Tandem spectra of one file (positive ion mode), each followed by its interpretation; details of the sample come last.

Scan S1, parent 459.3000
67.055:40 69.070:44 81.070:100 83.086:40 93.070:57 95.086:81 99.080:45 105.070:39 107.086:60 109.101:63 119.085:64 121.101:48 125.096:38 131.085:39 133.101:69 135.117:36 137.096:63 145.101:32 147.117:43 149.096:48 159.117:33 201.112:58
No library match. Ranked ion formulas (unconfirmed): C30H39N2O2+ (score 0.20, explains 95%). Low-mass fragments fit 159.117 C12H15+, 147.117 C11H15+, 145.101 C11H13+, 131.085 C10H11+, 119.085 C9H11+, 109.101 C8H13+, 107.086 C8H11+, 105.070 C8H9+, 95.086 C7H11+, 93.070 C7H9+, 83.086 C6H11+, 81.070 C6H9+, 69.070 C5H9+, 67.055 C5H7+. Observed at 255 s.

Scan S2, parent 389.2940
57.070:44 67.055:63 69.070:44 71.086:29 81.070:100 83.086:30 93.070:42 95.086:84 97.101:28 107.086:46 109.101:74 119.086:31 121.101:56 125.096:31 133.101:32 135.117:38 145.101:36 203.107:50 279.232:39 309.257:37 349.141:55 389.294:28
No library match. Ranked ion formulas (unconfirmed): C27H37N2+ (score 0.16, explains 81%). Low-mass fragments fit 145.101 C11H13+, 119.086 C9H11+, 109.101 C8H13+, 107.086 C8H11+, 97.101 C7H13+, 95.086 C7H11+, 93.070 C7H9+, 83.086 C6H11+, 81.070 C6H9+, 71.086 C5H11+, 69.070 C5H9+, 67.055 C5H7+, 57.070 C4H9+. Observed at 252 s.

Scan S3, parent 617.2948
120.081:3 148.076:100[C9H10NO+] 149.080:3 166.086:49[C9H12NO2+] 180.102:6[C10H14NO2+] 241.134:3 273.160:8[C16H21N2O2+] 283.143:6[C17H19N2O2+] 291.170:8[C16H23N2O3+] 301.154:26[C17H21N2O3+]
Best ion formula, uncertain: C34H41N4O7+. A better scan would help confirm this. Observed at 256 s.

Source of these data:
Sample origin: Homo sapiens
MS platform: Q Exactive
Study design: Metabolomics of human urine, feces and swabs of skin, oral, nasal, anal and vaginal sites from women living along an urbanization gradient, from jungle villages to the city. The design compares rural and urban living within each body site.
Method: C18 positive ESI, Q Exactive
Clinical group: healthy
Extract: ethanol-water (9:1)
Material: feces
Data set: Amerindians UrbanizationGradient
Keywords: feces, urine, skin, urban
Repository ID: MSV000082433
